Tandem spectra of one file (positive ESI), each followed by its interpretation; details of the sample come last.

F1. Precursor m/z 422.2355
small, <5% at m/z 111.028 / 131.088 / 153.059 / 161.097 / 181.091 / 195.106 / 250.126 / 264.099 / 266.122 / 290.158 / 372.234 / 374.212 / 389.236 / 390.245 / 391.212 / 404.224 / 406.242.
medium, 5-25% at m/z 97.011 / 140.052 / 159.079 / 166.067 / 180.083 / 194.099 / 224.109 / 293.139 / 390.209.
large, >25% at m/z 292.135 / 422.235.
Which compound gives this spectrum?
Neutral losses: CH4O to 390.209. Candidate ion formulas, none certain: C23H36NO4S+ (score 0.76, explains 78%). If right, neutral C23H35NO4S, [M+H]+. Assuming C23H36NO4S+: fragments: 404.224 C23H34NO3S+, 390.209 C22H32NO3S+, 374.212 C22H32NO2S+, 292.135 C16H22NO2S+, 250.126 C14H20NOS+, 224.109 C12H18NOS+, 194.099 C11H16NS+, 180.083 C10H14NS+, 166.067 C9H12NS+, 140.052 C7H10NS+, 97.011 C5H5S+. RT 3.2 min.

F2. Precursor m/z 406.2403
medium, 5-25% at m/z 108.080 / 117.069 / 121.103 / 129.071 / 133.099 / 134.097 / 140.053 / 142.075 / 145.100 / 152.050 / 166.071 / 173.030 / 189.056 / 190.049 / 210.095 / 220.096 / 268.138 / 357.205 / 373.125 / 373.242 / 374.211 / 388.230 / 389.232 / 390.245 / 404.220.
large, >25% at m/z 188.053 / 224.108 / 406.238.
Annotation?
Neutral losses: H2O to 388.230. Low-mass fragments fit 145.100 C11H13+, 134.097 C9H12N+, 117.069 C9H9+, 108.080 C7H10N+. RT 3.2 min.

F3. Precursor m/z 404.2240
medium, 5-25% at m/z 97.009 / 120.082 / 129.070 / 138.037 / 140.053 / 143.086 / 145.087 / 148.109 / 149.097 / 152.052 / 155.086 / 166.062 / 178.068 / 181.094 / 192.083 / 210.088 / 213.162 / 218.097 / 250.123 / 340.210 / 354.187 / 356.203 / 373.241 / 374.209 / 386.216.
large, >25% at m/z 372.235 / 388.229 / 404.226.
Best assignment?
Low-mass fragments fit 155.086 C12H11+, 143.086 C11H11+, 129.070 C10H9+. Candidate ion formulas, none certain: C23H34NO3S+ (score 0.22, explains 72%). RT 3.5 min.

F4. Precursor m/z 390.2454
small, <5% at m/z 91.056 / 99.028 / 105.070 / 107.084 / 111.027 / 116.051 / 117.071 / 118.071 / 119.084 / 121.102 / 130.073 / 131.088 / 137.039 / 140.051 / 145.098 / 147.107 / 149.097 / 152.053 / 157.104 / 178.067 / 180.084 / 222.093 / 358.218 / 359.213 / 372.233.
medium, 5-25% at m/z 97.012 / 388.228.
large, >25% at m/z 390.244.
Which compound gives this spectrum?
Ion formula probably C23H36NO2S+. RT 3.7 min.

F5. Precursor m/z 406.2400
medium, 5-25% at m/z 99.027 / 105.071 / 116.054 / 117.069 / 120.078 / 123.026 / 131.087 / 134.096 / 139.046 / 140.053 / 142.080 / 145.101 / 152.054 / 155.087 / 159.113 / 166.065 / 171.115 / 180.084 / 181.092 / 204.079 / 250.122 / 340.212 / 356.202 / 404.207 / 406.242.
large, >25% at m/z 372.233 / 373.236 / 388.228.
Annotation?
Neutral losses: H2O to 388.228. Low-mass fragments fit 145.101 C11H13+, 134.096 C9H12N+, 117.069 C9H9+. RT 3.8 min.

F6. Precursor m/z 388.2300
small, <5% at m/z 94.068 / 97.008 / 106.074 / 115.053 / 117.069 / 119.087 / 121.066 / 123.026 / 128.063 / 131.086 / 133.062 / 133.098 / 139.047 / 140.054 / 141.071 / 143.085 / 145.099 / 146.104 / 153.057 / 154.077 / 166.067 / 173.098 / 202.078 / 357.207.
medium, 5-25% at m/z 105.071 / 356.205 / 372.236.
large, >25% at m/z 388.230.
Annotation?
Low-mass fragments fit 143.085 C11H11+, 117.069 C9H9+. RT 3.9 min.

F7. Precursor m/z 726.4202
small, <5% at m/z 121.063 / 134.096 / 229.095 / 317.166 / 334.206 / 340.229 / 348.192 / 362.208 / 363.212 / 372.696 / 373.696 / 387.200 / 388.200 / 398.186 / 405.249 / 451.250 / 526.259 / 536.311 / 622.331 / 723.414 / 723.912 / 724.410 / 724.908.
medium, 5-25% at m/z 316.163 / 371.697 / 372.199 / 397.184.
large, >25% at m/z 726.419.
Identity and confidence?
Ion formula C40H57N5NaO6+; adduct and structure open. Estimated probability 0.90. RT 4.9 min.
Peaks:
  726.419 precursor
  622.331 C35H45N5NaO4+ (C5H12O2 lost)
  451.250 C20H36N4NaO6+
  372.199 C17H27N5NaO3+
  340.229 C14H31N5NaO3+
  134.096 C9H12N+

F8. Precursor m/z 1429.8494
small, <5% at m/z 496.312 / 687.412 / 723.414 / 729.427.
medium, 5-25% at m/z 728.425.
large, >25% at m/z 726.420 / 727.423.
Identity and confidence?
Ion formula probably C80H114N10NaO12+. Another ion of the same compound would help confirm this. Much of the strong signal is not assigned to this ion. RT 4.9 min.

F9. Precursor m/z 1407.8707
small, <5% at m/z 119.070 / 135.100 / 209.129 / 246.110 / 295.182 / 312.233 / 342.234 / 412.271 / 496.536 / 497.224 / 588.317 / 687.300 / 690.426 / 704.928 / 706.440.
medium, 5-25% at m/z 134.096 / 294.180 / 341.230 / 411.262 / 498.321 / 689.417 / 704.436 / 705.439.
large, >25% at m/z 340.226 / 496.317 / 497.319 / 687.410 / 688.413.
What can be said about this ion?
C80H115N10O12+; most likely C40H57N5O6 as [2M+H]+. No structure assigned. Another ion of the same compound would help confirm this. Estimated probability 0.84. RT 5.0 min.
Peaks:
  340.226 C22H30NO2+
  294.180 C15H24N3O3+
  134.096 C9H12N+

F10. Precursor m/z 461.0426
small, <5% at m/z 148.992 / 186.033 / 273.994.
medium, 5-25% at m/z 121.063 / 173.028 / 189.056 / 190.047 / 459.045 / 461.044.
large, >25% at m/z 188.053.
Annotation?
Candidate ion formulas, none certain: C15H17N4O9S2+ (score 0.27, explains 88%). RT 5.3 min.

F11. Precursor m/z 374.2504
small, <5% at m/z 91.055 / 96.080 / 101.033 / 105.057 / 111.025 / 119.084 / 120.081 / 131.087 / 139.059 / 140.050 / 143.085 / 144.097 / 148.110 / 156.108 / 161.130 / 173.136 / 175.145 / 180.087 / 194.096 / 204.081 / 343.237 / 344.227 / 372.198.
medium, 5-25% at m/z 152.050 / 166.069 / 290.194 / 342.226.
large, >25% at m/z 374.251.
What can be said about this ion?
C23H36NOS+; most likely C23H35NOS as [M+H]+. No structure assigned. RT 5.5 min.

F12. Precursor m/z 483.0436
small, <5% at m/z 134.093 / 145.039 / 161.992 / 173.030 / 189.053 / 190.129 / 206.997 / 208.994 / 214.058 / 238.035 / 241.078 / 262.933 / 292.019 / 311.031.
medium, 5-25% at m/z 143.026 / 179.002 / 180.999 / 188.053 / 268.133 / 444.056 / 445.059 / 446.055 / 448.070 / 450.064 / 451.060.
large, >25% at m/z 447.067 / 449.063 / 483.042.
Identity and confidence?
[M+Na]+ of C20H23Cl3N2O2S; best candidate, uncertain: Barbamide, COC(=CC(=O)N(C)C(Cc1ccccc1)c1nccs1)CC(C)C(Cl)(Cl)Cl. Estimated probability 0.61. RT 6.1 min.
Ranked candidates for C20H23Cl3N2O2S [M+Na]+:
  Barbamide, COC(=CC(=O)N(C)C(Cc1ccccc1)c1nccs1)CC(C)C(Cl)(Cl)Cl 0.61
  none of these 0.39
Peaks:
  483.042 precursor
  447.067 C20H22Cl2N2NaO2S+ (HCl lost)
  188.053 C11H10NS+

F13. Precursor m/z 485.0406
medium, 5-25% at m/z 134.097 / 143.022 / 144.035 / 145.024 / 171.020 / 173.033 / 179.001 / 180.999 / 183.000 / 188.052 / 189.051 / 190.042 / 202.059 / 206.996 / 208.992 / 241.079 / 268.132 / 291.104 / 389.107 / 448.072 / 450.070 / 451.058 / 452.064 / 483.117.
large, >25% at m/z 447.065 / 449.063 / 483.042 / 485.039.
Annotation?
Neutral losses: HCl to 449.063. Low-mass fragments fit 134.097 C9H12N+. RT 6.2 min.

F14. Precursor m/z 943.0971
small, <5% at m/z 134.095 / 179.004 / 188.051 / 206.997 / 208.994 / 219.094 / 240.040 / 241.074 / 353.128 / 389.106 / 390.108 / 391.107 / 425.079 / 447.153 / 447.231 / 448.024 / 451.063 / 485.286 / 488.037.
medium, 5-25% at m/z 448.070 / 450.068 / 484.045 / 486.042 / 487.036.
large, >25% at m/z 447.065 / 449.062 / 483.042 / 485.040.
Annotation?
Ion formula probably C40H46Cl6N4NaO4S2+. RT 6.2 min.

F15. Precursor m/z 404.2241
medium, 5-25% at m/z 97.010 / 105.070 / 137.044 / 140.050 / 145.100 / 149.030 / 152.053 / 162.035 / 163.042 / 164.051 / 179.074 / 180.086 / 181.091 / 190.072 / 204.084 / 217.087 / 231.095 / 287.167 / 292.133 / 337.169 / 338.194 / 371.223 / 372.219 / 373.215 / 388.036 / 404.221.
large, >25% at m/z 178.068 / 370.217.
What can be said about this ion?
Low-mass fragments fit 145.100 C11H13+, 105.070 C8H9+. RT 6.5 min.

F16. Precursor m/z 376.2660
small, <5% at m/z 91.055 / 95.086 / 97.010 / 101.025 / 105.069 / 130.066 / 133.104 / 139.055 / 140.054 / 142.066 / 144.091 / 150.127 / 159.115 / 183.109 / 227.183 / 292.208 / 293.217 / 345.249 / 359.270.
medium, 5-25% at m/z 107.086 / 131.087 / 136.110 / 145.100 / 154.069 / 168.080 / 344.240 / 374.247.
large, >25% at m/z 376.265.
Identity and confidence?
Neutral losses: CH4O to 344.240. Low-mass fragments fit 150.127 C10H16N+, 145.100 C11H13+, 130.066 C9H8N+. Often a marker: 130.066 (indole methylene); isomers are possible. RT 6.8 min.

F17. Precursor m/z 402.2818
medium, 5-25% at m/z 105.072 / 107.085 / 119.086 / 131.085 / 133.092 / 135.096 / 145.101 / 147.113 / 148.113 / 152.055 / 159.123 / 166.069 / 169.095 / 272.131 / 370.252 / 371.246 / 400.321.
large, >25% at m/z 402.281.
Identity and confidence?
Ion formula probably C25H40NOS+. RT 6.9 min.

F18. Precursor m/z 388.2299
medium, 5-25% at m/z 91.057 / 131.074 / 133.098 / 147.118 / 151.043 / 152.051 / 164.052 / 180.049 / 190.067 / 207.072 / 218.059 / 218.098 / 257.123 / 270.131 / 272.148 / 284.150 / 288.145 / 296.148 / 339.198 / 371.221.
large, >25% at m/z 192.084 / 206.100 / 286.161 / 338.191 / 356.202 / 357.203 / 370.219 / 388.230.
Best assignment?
Neutral losses: H2O to 370.219, CH4O to 356.202. Candidate ion formulas, none certain: C23H34NO2S+ (score 0.32, explains 53%). RT 7.7 min.

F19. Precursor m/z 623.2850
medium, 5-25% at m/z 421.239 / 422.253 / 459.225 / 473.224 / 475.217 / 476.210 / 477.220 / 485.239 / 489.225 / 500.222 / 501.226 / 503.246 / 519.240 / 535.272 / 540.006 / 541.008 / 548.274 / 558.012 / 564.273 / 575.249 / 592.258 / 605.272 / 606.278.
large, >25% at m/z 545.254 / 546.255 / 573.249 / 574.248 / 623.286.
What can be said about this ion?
Ion formula probably C36H39N4O6+. Estimated probability 0.54. RT 8.7 min.
Ranked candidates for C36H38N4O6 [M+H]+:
  C=CC1=C(C)c2cc3nc(c(CC(=O)OC)c4[nH]c(cc5[nH]c(cc1n2)c(C)c5CC)c(C)c4C(=O)O)C(C=CC(=O)OC)C3C 0.13
  C=Cc1c(C)c2cc3nc(c(CC(=O)OC)c4nc(cc5[nH]c(cc1[nH]2)c(C)c5CC)C(C)=C4C(=O)O)C(=CCC(=O)OC)C3C 0.06
  CCC1=C(C)C(=O)NC1=Cc1[nH]c(C#CC#Cc2[nH]c(C=C3NC(=O)C(C)=C3CC)c(C)c2CCC(=O)O)c(CCC(=O)O)c1C 0.05
  none of these 0.76
Peaks:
  623.286 precursor
  605.272 C36H37N4O5+ (H2O lost)
  573.249 C35H33N4O4+ (CH6O2 lost)
  545.254 C34H33N4O3+ (C2H6O3 lost)
  535.272 C35H37NO4+•
  519.240 C32H31N4O3+ (C4H8O3 lost)
  503.246 C34H33NO3+•
  500.222 C34H30NO3+ (C2H9N3O3 lost)
  485.239 C25H33N4O6+ (C11H6 lost)
  477.220 C34H27N3+•
  476.210 C34H26N3+ (C2H13NO6 lost)
  475.217 C35H27N2+ (CH12N2O6 lost)

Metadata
Source given for the study: Alcyonacea
Instrument: maXis 4G
Preparation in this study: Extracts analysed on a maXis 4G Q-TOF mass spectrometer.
Sample metadata: method: maXis 4G, LC-MS/MS
Title: SIO coral
